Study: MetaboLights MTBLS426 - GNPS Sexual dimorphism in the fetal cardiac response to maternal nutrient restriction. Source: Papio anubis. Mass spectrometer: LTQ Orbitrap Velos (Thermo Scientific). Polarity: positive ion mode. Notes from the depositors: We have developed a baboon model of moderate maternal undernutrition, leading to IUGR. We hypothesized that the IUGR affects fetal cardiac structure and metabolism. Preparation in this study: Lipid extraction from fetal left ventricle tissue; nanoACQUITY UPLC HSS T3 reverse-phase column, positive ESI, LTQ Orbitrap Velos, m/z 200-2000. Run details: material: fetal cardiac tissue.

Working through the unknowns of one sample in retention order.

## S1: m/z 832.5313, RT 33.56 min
[91.054,0.02] [93.070,0.03] [95.085,0.06](C7H11+) [97.101,0.03] [109.101,0.04] [117.070,0.03] [123.081,0.02] [131.085,0.04] [147.081,0.04] [149.096,0.06](C10H13O+) [151.074,0.03] [155.011,0.03] [159.080,0.03] [173.095,0.03] [177.091,0.09](C11H13O2+) [184.073,1.00](C5H15NO4P+) [185.077,0.04] [251.128,0.02] [257.189,0.03] [267.268,0.04](C18H35O+) [299.200,0.07](C20H27O2+) [307.206,0.05](C22H27O+) [310.310,0.08](C20H40NO+) [317.210,0.03] [341.305,0.60](C21H41O3+) [362.149,0.03] [373.238,0.03] [391.244,0.03] [395.315,0.16](C24H43O4+) [517.388,0.14](C32H53O5+) [603.425,0.04] [639.497,0.07] [647.499,0.03] [657.507,0.15] [690.552,0.02] [691.510,0.05](C41H71O8+ (loss of C2H8NO4P))
Tentatively CCCCCCCCCCCCCCCCCC(=O)OCC(COP(=O)(O)OCCN)OC(=O)CCCC=CCC1C2CC(OO2)C1C=CC(CCCCC)OO or a related isomer (C43H78NO12P, [M+H]+). Estimated probability 0.54.
Ranked candidates for C43H78NO12P [M+H]+: CCCCCCCCCCCCCCCCCC(=O)OCC(COP(=O)(O)OCCN)OC(=O)CCCC=CCC1C2CC(OO2)C1C=CC(CCCCC)OO (0.07) | CCCCCCCCC=CCCCCCCCC(=O)OCC(COP(=O)(O)OCCN)OC(=O)CCCC=CCC1C(O)CC(O)OC1C=CC(O)CCCCC (0.04) | something else (0.89)

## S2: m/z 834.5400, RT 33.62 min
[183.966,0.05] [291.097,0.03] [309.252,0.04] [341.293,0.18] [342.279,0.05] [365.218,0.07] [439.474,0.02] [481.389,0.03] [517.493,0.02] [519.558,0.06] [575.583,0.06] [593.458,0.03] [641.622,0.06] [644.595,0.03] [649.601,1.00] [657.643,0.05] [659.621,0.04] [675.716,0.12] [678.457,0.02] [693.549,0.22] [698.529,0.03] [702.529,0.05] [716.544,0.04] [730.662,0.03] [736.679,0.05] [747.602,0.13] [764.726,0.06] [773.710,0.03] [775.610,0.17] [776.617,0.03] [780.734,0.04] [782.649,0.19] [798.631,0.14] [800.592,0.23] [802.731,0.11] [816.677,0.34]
Tentative composition C43H79NO12P+. What was isolated is the M+2 isotope of that ion.

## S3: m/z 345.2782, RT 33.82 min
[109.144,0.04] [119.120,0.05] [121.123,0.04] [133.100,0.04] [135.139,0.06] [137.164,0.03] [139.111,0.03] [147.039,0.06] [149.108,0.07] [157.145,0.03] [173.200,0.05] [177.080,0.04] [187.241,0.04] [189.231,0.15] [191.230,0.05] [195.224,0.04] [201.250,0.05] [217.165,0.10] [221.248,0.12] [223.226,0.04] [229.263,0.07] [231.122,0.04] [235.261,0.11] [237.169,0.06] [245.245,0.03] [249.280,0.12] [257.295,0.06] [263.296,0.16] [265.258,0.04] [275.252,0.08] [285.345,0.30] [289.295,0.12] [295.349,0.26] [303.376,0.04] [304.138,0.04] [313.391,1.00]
Composition C23H37O2+; not identified further. This scan alone may not settle the call. Some main peaks are unassigned, so the spectrum may be mixed.

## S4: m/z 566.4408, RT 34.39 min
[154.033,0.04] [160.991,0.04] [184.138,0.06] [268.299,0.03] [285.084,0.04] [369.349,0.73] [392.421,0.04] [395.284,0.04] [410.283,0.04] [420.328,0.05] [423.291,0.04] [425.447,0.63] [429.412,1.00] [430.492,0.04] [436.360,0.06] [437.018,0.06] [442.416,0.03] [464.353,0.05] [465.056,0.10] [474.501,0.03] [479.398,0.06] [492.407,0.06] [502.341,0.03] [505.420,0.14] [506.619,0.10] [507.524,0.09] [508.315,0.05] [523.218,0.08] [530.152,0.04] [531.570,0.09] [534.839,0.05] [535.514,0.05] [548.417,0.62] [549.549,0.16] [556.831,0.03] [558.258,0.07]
Tentative composition C33H60NO6+.

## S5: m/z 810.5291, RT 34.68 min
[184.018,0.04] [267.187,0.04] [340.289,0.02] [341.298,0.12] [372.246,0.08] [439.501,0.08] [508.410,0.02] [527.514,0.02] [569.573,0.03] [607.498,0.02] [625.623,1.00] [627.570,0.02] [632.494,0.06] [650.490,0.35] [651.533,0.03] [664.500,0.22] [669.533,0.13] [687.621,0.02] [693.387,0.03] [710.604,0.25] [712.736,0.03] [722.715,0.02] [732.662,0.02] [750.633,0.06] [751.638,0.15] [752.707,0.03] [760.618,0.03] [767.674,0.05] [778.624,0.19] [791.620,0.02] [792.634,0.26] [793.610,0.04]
Tentative composition C44H77NO10P+. This scan alone may not settle the call. Some main peaks are unassigned, so the spectrum may be mixed.

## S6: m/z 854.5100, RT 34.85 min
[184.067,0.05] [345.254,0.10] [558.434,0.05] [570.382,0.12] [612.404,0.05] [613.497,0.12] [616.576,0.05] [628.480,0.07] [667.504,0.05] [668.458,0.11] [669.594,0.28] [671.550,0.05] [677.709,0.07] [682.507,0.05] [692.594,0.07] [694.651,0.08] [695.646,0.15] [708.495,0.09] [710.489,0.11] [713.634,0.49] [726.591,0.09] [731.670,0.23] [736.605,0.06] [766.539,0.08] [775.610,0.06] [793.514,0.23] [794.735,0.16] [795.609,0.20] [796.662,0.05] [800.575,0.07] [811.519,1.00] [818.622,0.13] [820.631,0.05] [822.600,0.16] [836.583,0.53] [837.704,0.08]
Tentative composition C43H78NNaO12P+. Another ion of the same compound would help confirm this. Some main peaks are unassigned, so the spectrum may be mixed.

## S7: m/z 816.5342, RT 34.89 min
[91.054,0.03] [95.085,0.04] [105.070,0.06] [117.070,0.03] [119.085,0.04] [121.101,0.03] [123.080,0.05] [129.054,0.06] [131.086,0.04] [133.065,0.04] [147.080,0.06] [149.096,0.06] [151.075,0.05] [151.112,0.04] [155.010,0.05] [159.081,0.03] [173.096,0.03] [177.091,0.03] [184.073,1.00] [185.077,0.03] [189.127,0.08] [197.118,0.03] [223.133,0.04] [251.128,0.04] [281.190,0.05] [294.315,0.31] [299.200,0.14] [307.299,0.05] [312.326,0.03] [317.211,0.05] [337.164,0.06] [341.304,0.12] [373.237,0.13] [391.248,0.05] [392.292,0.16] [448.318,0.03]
By mass alone: 149.096 C10H13O+, 123.080 C8H11O+, 105.070 C8H9+.

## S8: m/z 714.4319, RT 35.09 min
[93.108,0.04] [95.085,0.12](C7H11+) [105.033,0.10](C7H5O+) [107.049,0.08](C7H7O+) [109.101,0.07](C8H13+) [119.086,0.06](C9H11+) [121.065,0.05](C8H9O+) [133.101,0.09](C10H13+) [143.085,0.06](C11H11+) [145.064,0.08](C10H9O+) [145.102,0.09](C11H13+) [147.080,0.06](C10H11O+) [149.060,0.15](C9H9O2+) [161.096,0.47](C11H13O+) [163.111,0.13](C11H15O+) [170.207,0.04] [171.080,0.12](C12H11O+) [184.073,0.49](C5H15NO4P+) [187.111,0.06](C13H15O+) [189.091,0.40](C12H13O2+) [233.121,0.08] [263.127,0.08](C15H19O4+) [267.270,0.05] [276.161,0.05] [307.153,0.28](C17H23O5+) [341.305,0.47](C21H41O3+) [407.406,0.04] [448.025,0.04] [452.846,0.05] [455.884,0.04] [530.453,0.06] [538.103,0.04] [572.473,0.05] [573.415,1.00](C35H57O6+ (loss of C2H8NO4P)) [634.865,0.04] [667.189,0.05]
Tentative composition C37H65NO10P+. Estimated probability 0.54.
